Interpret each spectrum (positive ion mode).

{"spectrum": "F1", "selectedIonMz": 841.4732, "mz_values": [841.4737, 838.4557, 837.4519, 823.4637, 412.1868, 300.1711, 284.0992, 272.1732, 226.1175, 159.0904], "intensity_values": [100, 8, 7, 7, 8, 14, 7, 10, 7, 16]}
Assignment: Neutral losses: H2O to 823.4637. Retention 279 s.

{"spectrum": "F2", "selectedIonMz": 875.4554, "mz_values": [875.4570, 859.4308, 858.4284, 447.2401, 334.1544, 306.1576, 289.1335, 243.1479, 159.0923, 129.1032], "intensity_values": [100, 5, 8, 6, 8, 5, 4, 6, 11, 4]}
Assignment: Fragments with one fitting formula: 159.0923 C10H11N2+. Retention 279 s.

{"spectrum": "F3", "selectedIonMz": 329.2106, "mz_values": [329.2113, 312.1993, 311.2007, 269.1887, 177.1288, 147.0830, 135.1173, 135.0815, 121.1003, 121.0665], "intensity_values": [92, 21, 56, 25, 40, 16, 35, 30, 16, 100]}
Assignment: Ion C21H29O3+, likely [M+H]+ of C21H28O3; structure open. Retention 279 s.

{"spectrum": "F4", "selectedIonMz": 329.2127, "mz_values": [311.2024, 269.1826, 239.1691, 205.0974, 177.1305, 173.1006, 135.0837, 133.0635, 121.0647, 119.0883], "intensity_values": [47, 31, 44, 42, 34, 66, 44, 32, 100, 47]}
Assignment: Neutral losses: H2O to 311.2024. Fragments with one fitting formula: 121.0647 C8H9O+. Retention 281 s.

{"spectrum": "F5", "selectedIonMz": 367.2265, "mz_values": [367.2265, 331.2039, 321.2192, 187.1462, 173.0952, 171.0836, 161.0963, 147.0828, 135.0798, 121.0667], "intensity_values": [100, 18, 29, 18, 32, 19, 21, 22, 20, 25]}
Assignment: Ion formula C24H31O3+; adduct and structure open. Retention 281 s.

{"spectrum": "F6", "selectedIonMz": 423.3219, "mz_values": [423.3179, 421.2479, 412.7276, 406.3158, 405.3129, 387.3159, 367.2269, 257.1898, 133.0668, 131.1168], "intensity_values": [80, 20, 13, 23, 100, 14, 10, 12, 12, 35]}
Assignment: Neutral losses: H2O to 405.3129. Retention 281 s.

{"spectrum": "F7", "selectedIonMz": 385.2371, "mz_values": [383.1686, 368.2319, 367.2259, 349.2121, 339.2267, 321.2202, 147.0816, 135.0798, 121.1008, 121.0650], "intensity_values": [74, 20, 100, 34, 19, 25, 25, 29, 30, 30], "annotation": ["", "", "C24H31O3+", "", "", "C23H29O+", "", "C9H11O+", "C9H13+", "C8H9O+"]}
Assignment: Ion C24H33O4+, likely [M+H]+ of C24H32O4; structure open. This scan alone may not settle the call. Estimated probability 0.78. Retention 283 s.
Candidates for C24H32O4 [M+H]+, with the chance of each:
  27% CC12CCC(=O)C=C1C=CC1C2CCC2(C)C1C1CCC1C2(O)CCC(=O)O
  9% CC(CCC(=O)O)C1CCC2C3C=CC4=CC(=O)CCC4(C)C3CC(=O)C12C
  6% CC12CCC(=O)C=C1C1CC1C1C2CCC2(C)C1C1CC1C2(O)CCC(=O)O
  3% CC12CCC3C4CCC(=O)C=C4C4(CC4)CC3C1C1CC1C2(O)CCC(=O)O
  55% not listed

{"spectrum": "F8", "selectedIonMz": 244.1689, "mz_values": [244.1690, 173.0799, 172.0770, 160.0727, 159.0678, 130.0650], "intensity_values": [100, 1, 5, 1, 11, 1], "annotation": ["precursor", "", "", "", "C10H9NO+•", "C9H8N+"]}
Assignment: Ion C16H22NO+, likely [M+H]+ of C16H21NO; structure open. This scan alone may not settle the call. Estimated probability 0.78. Retention 284 s.

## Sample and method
Organism or sample type: Homo sapiens
Mass spectrometer: maXis impact HD
Preparation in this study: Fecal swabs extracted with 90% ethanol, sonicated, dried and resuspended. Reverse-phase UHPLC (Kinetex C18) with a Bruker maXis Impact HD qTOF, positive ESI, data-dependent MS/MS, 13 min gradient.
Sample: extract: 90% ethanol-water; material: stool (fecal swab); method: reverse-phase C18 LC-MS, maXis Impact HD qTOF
Dataset: American Gut Phase 1 - Metabolomics
